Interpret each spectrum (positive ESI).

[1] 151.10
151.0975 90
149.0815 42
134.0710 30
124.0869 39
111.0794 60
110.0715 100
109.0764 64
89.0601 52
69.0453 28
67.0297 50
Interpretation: Fragments with one fitting formula: 110.0715 C5H8N3+, 109.0764 C6H9N2+, 69.0453 C3H5N2+, 67.0297 C3H3N2+. Often a marker: 110.0715 (histidine immonium); isomers are possible. Eluted at 20.8 min.

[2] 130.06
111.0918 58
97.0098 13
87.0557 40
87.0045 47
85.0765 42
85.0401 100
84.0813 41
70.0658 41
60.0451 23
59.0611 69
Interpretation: Fragments with one fitting formula: 87.0557 C3H7N2O+, 85.0401 C3H5N2O+, 60.0451 C2H6NO+, 59.0611 C2H7N2+. Eluted at 19.8 min.

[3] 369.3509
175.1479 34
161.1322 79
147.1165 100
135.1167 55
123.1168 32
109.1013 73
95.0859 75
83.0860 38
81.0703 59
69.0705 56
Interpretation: Fragments with one fitting formula: 135.1167 C10H15+, 123.1168 C9H15+, 109.1013 C8H13+, 95.0859 C7H11+, 83.0860 C6H11+, 81.0703 C6H9+, 69.0705 C5H9+. Eluted at 19.9 min.

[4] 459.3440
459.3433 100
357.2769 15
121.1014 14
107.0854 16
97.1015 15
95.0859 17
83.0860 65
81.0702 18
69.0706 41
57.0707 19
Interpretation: Fragments with one fitting formula: 121.1014 C9H13+, 107.0854 C8H11+, 97.1015 C7H13+, 95.0859 C7H11+, 83.0860 C6H11+, 81.0702 C6H9+, 69.0706 C5H9+. Eluted at 20.6 min.

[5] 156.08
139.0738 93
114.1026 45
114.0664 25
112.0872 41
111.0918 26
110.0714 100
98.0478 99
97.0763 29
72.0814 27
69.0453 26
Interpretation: Unassigned. Eluted at 20.5 min.

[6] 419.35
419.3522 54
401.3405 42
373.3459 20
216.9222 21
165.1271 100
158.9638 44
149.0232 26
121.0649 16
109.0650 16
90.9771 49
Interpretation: Fragments with one fitting formula: 121.0649 C8H9O+, 109.0650 C7H9O+. Eluted at 21.1 min.

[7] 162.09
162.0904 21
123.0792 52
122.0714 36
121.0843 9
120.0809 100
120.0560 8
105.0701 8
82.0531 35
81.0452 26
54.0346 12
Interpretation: Fragments with one fitting formula: 122.0714 C6H8N3+, 120.0809 C8H10N+, 120.0560 C6H6N3+, 105.0701 C8H9+. Often a marker: 120.0809 (phenylalanine immonium); isomers are possible. Eluted at 21.0 min.

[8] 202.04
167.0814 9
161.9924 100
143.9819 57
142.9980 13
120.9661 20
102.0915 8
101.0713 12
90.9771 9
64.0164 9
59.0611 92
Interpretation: Fragments with one fitting formula: 59.0611 C2H7N2+. Eluted at 21.3 min.

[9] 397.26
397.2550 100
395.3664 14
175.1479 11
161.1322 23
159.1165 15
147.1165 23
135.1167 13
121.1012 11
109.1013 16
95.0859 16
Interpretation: Fragments with one fitting formula: 135.1167 C10H15+, 121.1012 C9H13+, 109.1013 C8H13+, 95.0859 C7H11+. Eluted at 19.5 min.

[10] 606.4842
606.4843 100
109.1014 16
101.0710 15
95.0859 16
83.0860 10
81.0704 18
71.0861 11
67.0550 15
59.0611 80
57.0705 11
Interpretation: Fragments with one fitting formula: 109.1014 C8H13+, 101.0710 C4H9N2O+, 95.0859 C7H11+, 83.0860 C6H11+, 81.0704 C6H9+, 71.0861 C5H11+, 67.0550 C5H7+, 59.0611 C2H7N2+, 57.0705 C4H9+. Eluted at 19.3 min.

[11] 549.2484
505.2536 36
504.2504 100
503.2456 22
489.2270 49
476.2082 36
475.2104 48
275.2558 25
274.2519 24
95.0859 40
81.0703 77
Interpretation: Fragments with one fitting formula: 95.0859 C7H11+, 81.0703 C6H9+. Eluted at 19.2 min.

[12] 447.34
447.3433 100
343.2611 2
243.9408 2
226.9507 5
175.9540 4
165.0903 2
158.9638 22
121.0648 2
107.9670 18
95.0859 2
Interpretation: Fragments with one fitting formula: 121.0648 C8H9O+, 95.0859 C7H11+. Eluted at 21.0 min.

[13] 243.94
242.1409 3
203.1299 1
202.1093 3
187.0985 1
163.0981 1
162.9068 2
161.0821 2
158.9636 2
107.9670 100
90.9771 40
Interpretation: Likely inorganic or metal-containing ion. (p = 0.80). Eluted at 21.1 min.

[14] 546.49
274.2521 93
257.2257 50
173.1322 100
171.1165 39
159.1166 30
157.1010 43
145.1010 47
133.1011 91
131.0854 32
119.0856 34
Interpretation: Fragments with one fitting formula: 145.1010 C11H13+, 133.1011 C10H13+, 131.0854 C10H11+, 119.0856 C9H11+. Eluted at 20.5 min.

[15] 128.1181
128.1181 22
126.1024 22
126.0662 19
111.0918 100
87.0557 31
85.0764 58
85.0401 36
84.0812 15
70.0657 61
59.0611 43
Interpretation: Fragments with one fitting formula: 126.1024 C6H12N3+, 111.0918 C6H11N2+, 85.0764 C4H9N2+, 84.0812 C5H10N+, 70.0657 C4H8N+, 59.0611 C2H7N2+. Often a marker: 70.0657 (proline immonium); isomers are possible. Eluted at 20.2 min.

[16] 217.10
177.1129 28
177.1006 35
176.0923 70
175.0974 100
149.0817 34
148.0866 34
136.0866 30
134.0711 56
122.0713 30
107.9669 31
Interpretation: No confident match or formula. Eluted at 20.2 min.

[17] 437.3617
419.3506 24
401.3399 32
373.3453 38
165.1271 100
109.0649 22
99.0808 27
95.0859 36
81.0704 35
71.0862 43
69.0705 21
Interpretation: Fragments with one fitting formula: 109.0649 C7H9O+, 99.0808 C6H11O+, 95.0859 C7H11+, 81.0704 C6H9+, 71.0862 C5H11+, 69.0705 C5H9+. Eluted at 21.2 min.

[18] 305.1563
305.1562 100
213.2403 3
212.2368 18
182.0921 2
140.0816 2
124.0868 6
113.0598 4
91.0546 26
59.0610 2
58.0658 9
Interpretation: Fragments with one fitting formula: 113.0598 C6H9O2+, 91.0546 C7H7+, 59.0610 C2H7N2+, 58.0658 C3H8N+. Often a marker: 91.0546 (benzyl or tropylium); isomers are possible. Eluted at 21.3 min.

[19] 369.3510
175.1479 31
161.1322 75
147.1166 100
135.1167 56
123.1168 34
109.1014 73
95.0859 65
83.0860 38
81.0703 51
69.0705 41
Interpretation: Fragments with one fitting formula: 135.1167 C10H15+, 123.1168 C9H15+, 109.1014 C8H13+, 95.0859 C7H11+, 83.0860 C6H11+, 81.0703 C6H9+, 69.0705 C5H9+. Eluted at 19.5 min.

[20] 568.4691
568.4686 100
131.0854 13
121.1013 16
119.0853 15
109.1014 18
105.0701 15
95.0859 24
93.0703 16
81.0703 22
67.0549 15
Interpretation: Fragments with one fitting formula: 131.0854 C10H11+, 121.1013 C9H13+, 119.0853 C9H11+, 109.1014 C8H13+, 105.0701 C8H9+, 95.0859 C7H11+, 93.0703 C7H9+, 81.0703 C6H9+, 67.0549 C5H7+. Eluted at 19.6 min.

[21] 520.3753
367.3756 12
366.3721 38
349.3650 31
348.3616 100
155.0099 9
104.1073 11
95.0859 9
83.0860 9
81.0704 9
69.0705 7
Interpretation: Fragments with one fitting formula: 104.1073 C5H14NO+, 95.0859 C7H11+, 83.0860 C6H11+, 81.0704 C6H9+, 69.0705 C5H9+. Eluted at 21.4 min.

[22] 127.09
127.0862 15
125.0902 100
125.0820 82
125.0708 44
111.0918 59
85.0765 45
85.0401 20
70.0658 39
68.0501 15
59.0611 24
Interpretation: No confident match or formula. Eluted at 21.1 min.

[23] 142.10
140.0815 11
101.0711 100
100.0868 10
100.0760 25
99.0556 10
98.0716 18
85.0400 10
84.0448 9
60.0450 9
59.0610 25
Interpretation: Fragments with one fitting formula: 60.0450 C2H6NO+, 59.0610 C2H7N2+. Eluted at 19.8 min.

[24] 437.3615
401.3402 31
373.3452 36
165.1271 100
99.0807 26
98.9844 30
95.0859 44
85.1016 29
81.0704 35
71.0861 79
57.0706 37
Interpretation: Fragments with one fitting formula: 99.0807 C6H11O+, 95.0859 C7H11+, 85.1016 C6H13+, 81.0704 C6H9+, 71.0861 C5H11+, 57.0706 C4H9+. Eluted at 20.6 min.

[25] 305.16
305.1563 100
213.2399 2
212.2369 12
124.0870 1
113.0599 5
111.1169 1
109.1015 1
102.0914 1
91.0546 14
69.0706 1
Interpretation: Fragments with one fitting formula: 124.0870 C6H10N3+, 113.0599 C6H9O2+, 111.1169 C8H15+, 109.1015 C8H13+, 102.0914 C5H12NO+, 91.0546 C7H7+, 69.0706 C5H9+. Often a marker: 91.0546 (benzyl or tropylium); isomers are possible. Eluted at 19.8 min.

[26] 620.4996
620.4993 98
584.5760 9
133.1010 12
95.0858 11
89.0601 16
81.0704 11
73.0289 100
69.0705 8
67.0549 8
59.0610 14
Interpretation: Fragments with one fitting formula: 133.1010 C10H13+, 95.0858 C7H11+, 89.0601 C4H9O2+, 81.0704 C6H9+, 73.0289 C3H5O2+, 69.0705 C5H9+, 67.0549 C5H7+, 59.0610 C2H7N2+. Often a marker: 89.0601 (polyethylene glycol unit); isomers are possible. Eluted at 20.5 min.

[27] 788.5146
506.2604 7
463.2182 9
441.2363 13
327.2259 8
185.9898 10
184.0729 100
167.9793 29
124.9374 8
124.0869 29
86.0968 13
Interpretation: Fragments with one fitting formula: 124.0869 C6H10N3+, 86.0968 C5H12N+. Eluted at 21.1 min.

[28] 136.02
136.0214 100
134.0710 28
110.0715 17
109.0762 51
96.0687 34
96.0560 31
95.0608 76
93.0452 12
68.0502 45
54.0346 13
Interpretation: Unknown. Eluted at 19.8 min.

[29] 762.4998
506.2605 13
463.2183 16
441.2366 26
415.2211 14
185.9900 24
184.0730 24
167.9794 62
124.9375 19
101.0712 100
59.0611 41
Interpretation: Fragments with one fitting formula: 101.0712 C4H9N2O+, 59.0611 C2H7N2+. Eluted at 21.3 min.

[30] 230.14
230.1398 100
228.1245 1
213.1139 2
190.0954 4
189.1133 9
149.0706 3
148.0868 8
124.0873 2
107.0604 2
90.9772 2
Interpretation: Fragments with one fitting formula: 148.0868 C8H10N3+, 124.0873 C6H10N3+, 107.0604 C6H7N2+. Eluted at 21.1 min.

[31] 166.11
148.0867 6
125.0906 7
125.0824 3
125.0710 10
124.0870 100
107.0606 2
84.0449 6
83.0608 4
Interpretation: Fragments with one fitting formula: 125.0710 C6H9N2O+, 124.0870 C6H10N3+. Eluted at 20.9 min.

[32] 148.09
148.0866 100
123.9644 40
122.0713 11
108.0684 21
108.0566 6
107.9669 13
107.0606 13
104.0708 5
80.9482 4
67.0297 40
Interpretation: Not annotated. Eluted at 21.0 min.

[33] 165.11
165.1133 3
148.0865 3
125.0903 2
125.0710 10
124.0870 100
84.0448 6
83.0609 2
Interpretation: No annotation. Eluted at 20.4 min.

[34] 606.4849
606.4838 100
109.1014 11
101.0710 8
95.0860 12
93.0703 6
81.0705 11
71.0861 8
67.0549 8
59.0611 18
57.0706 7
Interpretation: Fragments with one fitting formula: 109.1014 C8H13+, 101.0710 C4H9N2O+, 95.0860 C7H11+, 93.0703 C7H9+, 81.0705 C6H9+, 71.0861 C5H11+, 67.0549 C5H7+, 59.0611 C2H7N2+, 57.0706 C4H9+. Eluted at 20.9 min.

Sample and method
Organism: Nostoc punctiforme
Mass spectrometer: Q Exactive
Study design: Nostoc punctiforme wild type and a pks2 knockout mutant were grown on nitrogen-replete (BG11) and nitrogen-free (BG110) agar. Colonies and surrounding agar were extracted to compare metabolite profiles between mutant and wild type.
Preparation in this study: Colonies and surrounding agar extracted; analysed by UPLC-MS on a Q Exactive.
Strain: ATCC 29133 (PCC 73102)
Medium: BG110 agar (no nitrogen)
Genotype: pks2 knockout
Extract: colony and surrounding agar
Title: Nostoc punctiforme ATCC 29133
